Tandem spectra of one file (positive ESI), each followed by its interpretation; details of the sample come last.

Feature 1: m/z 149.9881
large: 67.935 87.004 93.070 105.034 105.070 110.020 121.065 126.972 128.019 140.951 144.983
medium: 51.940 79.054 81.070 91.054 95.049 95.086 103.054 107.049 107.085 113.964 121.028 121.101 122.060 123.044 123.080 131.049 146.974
Likely inorganic or metal-containing ion. This scan alone may not settle the call. Elutes at 12.3 min.

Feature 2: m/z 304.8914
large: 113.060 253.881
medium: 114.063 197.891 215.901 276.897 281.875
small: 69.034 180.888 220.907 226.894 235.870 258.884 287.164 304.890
Likely inorganic or metal-containing ion. Elutes at 12.3 min.

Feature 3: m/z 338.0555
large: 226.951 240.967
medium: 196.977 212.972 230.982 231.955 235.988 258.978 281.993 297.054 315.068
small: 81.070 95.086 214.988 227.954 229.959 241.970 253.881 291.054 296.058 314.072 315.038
Likely inorganic or metal-containing ion. Elutes at 12.3 min.

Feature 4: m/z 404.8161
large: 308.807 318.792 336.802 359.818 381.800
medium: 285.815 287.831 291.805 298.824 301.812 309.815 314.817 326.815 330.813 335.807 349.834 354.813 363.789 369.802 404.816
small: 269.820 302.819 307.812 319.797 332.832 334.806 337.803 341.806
Likely inorganic or metal-containing ion. Elutes at 12.4 min.

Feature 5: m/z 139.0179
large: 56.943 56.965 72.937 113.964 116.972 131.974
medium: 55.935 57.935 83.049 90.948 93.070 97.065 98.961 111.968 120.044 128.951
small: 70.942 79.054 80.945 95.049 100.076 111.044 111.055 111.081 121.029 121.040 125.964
Likely inorganic or metal-containing ion. Elutes at 12.4 min.

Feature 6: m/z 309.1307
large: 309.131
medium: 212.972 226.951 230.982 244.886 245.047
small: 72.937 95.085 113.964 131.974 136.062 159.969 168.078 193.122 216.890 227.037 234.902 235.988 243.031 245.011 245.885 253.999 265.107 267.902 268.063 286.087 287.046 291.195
Tentative composition C14H22NaO6+. This ion alone may not settle the call. Elutes at 12.4 min.

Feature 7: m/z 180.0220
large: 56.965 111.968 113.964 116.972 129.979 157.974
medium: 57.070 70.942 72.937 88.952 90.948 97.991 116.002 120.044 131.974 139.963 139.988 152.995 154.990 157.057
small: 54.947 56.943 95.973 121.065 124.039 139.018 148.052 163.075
Likely inorganic or metal-containing ion. Elutes at 12.4 min.

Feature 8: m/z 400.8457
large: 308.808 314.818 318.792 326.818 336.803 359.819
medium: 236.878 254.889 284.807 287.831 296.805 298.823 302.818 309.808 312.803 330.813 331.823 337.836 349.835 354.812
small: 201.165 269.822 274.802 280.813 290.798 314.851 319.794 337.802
Likely inorganic or metal-containing ion. Elutes at 12.4 min.

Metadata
Mass spectrometer: Q Exactive
Study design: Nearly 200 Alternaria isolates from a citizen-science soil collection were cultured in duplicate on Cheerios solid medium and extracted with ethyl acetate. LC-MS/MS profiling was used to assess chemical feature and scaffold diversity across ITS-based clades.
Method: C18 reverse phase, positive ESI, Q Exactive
Run type: blank
Data set: Chemical and Genetic Fungal Diversity
